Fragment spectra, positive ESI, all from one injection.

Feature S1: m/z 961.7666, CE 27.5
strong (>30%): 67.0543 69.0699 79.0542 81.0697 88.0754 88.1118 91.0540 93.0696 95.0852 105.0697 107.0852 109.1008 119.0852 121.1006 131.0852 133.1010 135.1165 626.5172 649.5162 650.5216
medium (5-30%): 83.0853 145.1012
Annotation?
By mass alone: 145.1012 C11H13+, 135.1165 C10H15+, 133.1010 C10H13+, 131.0852 C10H11+, 121.1006 C9H13+, 119.0852 C9H11+, 109.1008 C8H13+, 107.0852 C8H11+, 105.0697 C8H9+, 95.0852 C7H11+, 93.0696 C7H9+, 91.0540 C7H7+, 88.1118 C5H14N+, 88.0754 C4H10NO+, 83.0853 C6H11+, 81.0697 C6H9+, 79.0542 C6H7+, 69.0699 C5H9+, 67.0543 C5H7+.

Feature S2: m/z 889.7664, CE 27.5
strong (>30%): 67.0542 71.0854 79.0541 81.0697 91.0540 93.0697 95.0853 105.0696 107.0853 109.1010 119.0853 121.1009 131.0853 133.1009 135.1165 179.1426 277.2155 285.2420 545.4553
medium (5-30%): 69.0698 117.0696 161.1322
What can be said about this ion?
Tentative composition C55H102NO7+.

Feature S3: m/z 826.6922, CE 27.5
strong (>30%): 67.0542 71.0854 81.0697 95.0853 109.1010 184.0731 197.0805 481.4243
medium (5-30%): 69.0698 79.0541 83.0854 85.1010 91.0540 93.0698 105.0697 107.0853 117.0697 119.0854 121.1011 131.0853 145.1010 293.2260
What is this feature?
By mass alone: 145.1010 C11H13+, 131.0853 C10H11+, 121.1011 C9H13+, 119.0854 C9H11+, 117.0697 C9H9+, 109.1010 C8H13+, 107.0853 C8H11+, 105.0697 C8H9+, 95.0853 C7H11+, 93.0698 C7H9+, 91.0540 C7H7+, 85.1010 C6H13+, 83.0854 C6H11+, 81.0697 C6H9+, 79.0541 C6H7+, 71.0854 C5H11+, 69.0698 C5H9+, 67.0542 C5H7+.

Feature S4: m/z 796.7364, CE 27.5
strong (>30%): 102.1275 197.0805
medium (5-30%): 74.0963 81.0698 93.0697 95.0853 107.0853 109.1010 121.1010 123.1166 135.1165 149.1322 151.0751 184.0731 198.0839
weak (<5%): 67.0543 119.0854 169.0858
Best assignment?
Tentative composition C49H98NO6+.
Fragment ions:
- 197.0805 = C10H13O4+
- 169.0858 = C9H13O3+
- 151.0751 = C9H11O2+
- 149.1322 = C11H17+
- 135.1165 = C10H15+
- 123.1166 = C9H15+
- 121.1010 = C9H13+
- 119.0854 = C9H11+
- 109.1010 = C8H13+
- 107.0853 = C8H11+
- 95.0853 = C7H11+
- 93.0697 = C7H9+
- 81.0698 = C6H9+
- 67.0543 = C5H7+

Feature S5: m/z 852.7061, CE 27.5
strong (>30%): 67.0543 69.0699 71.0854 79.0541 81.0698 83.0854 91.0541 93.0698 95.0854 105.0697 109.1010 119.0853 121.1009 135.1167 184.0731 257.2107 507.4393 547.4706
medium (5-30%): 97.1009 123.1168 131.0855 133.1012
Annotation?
By mass alone: 135.1167 C10H15+, 133.1012 C10H13+, 131.0855 C10H11+, 123.1168 C9H15+, 121.1009 C9H13+, 119.0853 C9H11+, 109.1010 C8H13+, 105.0697 C8H9+, 97.1009 C7H13+, 95.0854 C7H11+, 93.0698 C7H9+, 91.0541 C7H7+, 83.0854 C6H11+, 81.0698 C6H9+, 79.0541 C6H7+, 71.0854 C5H11+, 69.0699 C5H9+, 67.0543 C5H7+.

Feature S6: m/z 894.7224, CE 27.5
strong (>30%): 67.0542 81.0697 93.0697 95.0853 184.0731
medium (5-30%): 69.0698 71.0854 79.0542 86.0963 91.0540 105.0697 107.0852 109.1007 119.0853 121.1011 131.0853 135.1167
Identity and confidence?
By mass alone: 135.1167 C10H15+, 131.0853 C10H11+, 121.1011 C9H13+, 119.0853 C9H11+, 109.1007 C8H13+, 107.0852 C8H11+, 105.0697 C8H9+, 95.0853 C7H11+, 93.0697 C7H9+, 91.0540 C7H7+, 86.0963 C5H12N+, 81.0697 C6H9+, 79.0542 C6H7+, 71.0854 C5H11+, 69.0698 C5H9+, 67.0542 C5H7+.

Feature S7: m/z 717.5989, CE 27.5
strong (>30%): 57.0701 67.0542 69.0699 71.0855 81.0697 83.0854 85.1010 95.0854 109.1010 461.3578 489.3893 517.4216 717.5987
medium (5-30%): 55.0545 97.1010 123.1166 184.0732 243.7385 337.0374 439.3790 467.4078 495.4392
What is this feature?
C43H82NaO6+; most likely C43H82O6 as [M+Na]+. No structure assigned. Likely class: Glycerolipids.
Fragment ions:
- 717.5987 = C43H82NaO6+ (precursor)
- 517.4216 = C31H58NaO4+
- 495.4392 = C31H59O4+
- 489.3893 = C29H54NaO4+
- 467.4078 = C29H55O4+
- 461.3578 = C27H50NaO4+
- 123.1166 = C9H15+
- 109.1010 = C8H13+
- 97.1010 = C7H13+
- 95.0854 = C7H11+
- 85.1010 = C6H13+
- 83.0854 = C6H11+
- 81.0697 = C6H9+
- 71.0855 = C5H11+
- 69.0699 = C5H9+
- 67.0542 = C5H7+
- 57.0701 = C4H9+
- 55.0545 = C4H7+

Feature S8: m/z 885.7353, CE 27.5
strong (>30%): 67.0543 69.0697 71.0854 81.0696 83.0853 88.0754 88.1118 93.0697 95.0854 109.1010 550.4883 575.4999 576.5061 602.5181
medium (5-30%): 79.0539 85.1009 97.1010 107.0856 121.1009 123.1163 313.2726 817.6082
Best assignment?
By mass alone: 123.1163 C9H15+, 121.1009 C9H13+, 109.1010 C8H13+, 107.0856 C8H11+, 97.1010 C7H13+, 95.0854 C7H11+, 93.0697 C7H9+, 88.1118 C5H14N+, 88.0754 C4H10NO+, 85.1009 C6H13+, 83.0853 C6H11+, 81.0696 C6H9+, 79.0539 C6H7+, 71.0854 C5H11+, 69.0697 C5H9+, 67.0543 C5H7+.

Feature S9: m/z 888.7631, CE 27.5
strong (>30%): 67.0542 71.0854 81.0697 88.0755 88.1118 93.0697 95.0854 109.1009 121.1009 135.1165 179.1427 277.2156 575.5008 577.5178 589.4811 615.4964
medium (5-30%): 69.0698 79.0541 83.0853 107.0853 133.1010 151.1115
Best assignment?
Tentative composition C55H102NO7+.
Fragment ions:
- 615.4964 = C39H67O5+
- 589.4811 = C37H65O5+
- 577.5178 = C37H69O4+
- 575.5008 = C37H67O4+
- 277.2156 = C18H29O2+
- 179.1427 = C12H19O+
- 151.1115 = C10H15O+
- 135.1165 = C10H15+
- 133.1010 = C10H13+
- 121.1009 = C9H13+
- 109.1009 = C8H13+
- 107.0853 = C8H11+
- 95.0854 = C7H11+
- 93.0697 = C7H9+
- 83.0853 = C6H11+
- 81.0697 = C6H9+
- 79.0541 = C6H7+
- 71.0854 = C5H11+
- 69.0698 = C5H9+
- 67.0542 = C5H7+

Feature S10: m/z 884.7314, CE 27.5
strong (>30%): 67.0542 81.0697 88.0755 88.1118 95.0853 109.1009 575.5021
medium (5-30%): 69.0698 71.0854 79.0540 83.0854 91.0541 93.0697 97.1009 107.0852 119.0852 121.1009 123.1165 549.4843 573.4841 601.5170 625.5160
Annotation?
Tentative composition C55H98NO7+. This ion alone may not settle the call.
Fragment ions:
- 625.5160 = C41H69O4+
- 601.5170 = C39H69O4+
- 575.5021 = C37H67O4+
- 123.1165 = C9H15+
- 121.1009 = C9H13+
- 119.0852 = C9H11+
- 109.1009 = C8H13+
- 107.0852 = C8H11+
- 97.1009 = C7H13+
- 95.0853 = C7H11+
- 93.0697 = C7H9+
- 91.0541 = C7H7+
- 88.1118 = C5H14N+
- 88.0755 = C4H10NO+
- 83.0854 = C6H11+
- 81.0697 = C6H9+
- 79.0540 = C6H7+
- 71.0854 = C5H11+
- 69.0698 = C5H9+
- 67.0542 = C5H7+

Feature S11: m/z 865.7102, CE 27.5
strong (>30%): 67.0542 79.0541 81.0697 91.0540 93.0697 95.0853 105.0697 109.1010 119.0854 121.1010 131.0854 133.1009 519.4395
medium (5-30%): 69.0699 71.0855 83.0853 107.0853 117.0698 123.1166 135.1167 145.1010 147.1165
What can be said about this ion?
Tentative composition C55H94NO6+.

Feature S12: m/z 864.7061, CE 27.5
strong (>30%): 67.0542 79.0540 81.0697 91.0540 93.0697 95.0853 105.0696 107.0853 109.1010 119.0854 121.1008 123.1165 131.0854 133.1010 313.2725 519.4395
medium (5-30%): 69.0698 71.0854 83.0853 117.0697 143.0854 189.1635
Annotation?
Tentative composition C55H94NO6+.
Fragment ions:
- 519.4395 = C33H59O4+
- 313.2725 = C19H37O3+
- 189.1635 = C14H21+
- 143.0854 = C11H11+
- 133.1010 = C10H13+
- 131.0854 = C10H11+
- 123.1165 = C9H15+
- 121.1008 = C9H13+
- 119.0854 = C9H11+
- 117.0697 = C9H9+
- 109.1010 = C8H13+
- 107.0853 = C8H11+
- 105.0696 = C8H9+
- 95.0853 = C7H11+
- 93.0697 = C7H9+
- 91.0540 = C7H7+
- 83.0853 = C6H11+
- 81.0697 = C6H9+
- 79.0540 = C6H7+
- 71.0854 = C5H11+
- 69.0698 = C5H9+
- 67.0542 = C5H7+

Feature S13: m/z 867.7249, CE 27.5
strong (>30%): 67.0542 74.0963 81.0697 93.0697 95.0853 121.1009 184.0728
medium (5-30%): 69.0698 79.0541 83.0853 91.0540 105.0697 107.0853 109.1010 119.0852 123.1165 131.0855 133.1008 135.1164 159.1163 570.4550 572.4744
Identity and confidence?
By mass alone: 159.1163 C12H15+, 135.1164 C10H15+, 133.1008 C10H13+, 131.0855 C10H11+, 123.1165 C9H15+, 121.1009 C9H13+, 119.0852 C9H11+, 109.1010 C8H13+, 107.0853 C8H11+, 105.0697 C8H9+, 95.0853 C7H11+, 93.0697 C7H9+, 91.0540 C7H7+, 83.0853 C6H11+, 81.0697 C6H9+, 79.0541 C6H7+, 74.0963 C4H12N+, 69.0698 C5H9+, 67.0542 C5H7+.

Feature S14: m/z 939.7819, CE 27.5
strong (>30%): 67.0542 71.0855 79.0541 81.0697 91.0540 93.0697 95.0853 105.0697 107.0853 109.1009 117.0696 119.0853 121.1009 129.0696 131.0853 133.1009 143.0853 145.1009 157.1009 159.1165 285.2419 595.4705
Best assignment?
By mass alone: 159.1165 C12H15+, 157.1009 C12H13+, 145.1009 C11H13+, 143.0853 C11H11+, 133.1009 C10H13+, 131.0853 C10H11+, 129.0696 C10H9+, 121.1009 C9H13+, 119.0853 C9H11+, 117.0696 C9H9+, 109.1009 C8H13+, 107.0853 C8H11+, 105.0697 C8H9+, 95.0853 C7H11+, 93.0697 C7H9+, 91.0540 C7H7+, 81.0697 C6H9+, 79.0541 C6H7+, 71.0855 C5H11+, 67.0542 C5H7+.

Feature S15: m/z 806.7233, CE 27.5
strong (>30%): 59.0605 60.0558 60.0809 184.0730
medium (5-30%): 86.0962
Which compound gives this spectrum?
By mass alone: 86.0962 C5H12N+, 60.0809 C3H10N+, 59.0605 C2H7N2+.

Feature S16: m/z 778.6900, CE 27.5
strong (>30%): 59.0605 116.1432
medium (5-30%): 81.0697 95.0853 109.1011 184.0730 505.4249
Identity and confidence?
Tentative composition C48H92NO6+.
Fragment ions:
- 505.4249 = C32H57O4+
- 109.1011 = C8H13+
- 95.0853 = C7H11+
- 81.0697 = C6H9+

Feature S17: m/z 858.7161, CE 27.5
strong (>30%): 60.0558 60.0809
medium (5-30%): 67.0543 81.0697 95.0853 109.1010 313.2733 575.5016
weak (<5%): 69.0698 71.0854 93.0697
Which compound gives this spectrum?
By mass alone: 109.1010 C8H13+, 95.0853 C7H11+, 81.0697 C6H9+, 67.0543 C5H7+, 60.0809 C3H10N+.

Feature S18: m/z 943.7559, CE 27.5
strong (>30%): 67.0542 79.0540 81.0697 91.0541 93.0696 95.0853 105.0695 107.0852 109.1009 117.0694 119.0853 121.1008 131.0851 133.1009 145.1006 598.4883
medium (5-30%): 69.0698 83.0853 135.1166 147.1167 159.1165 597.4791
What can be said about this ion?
Tentative composition C61H100NO6+.

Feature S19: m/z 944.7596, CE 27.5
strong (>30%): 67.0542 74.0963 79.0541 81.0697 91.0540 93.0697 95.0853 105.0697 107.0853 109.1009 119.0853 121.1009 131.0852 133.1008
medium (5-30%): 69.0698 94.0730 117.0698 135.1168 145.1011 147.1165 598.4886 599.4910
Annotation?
Ion formula C61H100NO6+; adduct and structure open. Likely class: Glycerolipids. What was isolated is the M+2 isotope of that ion.

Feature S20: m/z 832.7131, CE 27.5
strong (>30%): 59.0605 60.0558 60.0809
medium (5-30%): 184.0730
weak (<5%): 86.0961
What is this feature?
By mass alone: 60.0809 C3H10N+, 59.0605 C2H7N2+.

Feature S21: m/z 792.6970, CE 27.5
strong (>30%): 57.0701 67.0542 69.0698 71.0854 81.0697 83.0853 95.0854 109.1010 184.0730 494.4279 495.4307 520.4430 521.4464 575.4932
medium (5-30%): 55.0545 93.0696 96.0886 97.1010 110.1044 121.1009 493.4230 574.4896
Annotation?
By mass alone: 121.1009 C9H13+, 109.1010 C8H13+, 97.1010 C7H13+, 95.0854 C7H11+, 93.0696 C7H9+, 83.0853 C6H11+, 81.0697 C6H9+, 71.0854 C5H11+, 69.0698 C5H9+, 67.0542 C5H7+, 57.0701 C4H9+, 55.0545 C4H7+.

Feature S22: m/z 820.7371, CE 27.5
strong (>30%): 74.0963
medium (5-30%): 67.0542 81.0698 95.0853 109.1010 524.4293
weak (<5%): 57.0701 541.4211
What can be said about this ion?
By mass alone: 109.1010 C8H13+, 95.0853 C7H11+, 81.0698 C6H9+, 74.0963 C4H12N+, 67.0542 C5H7+.
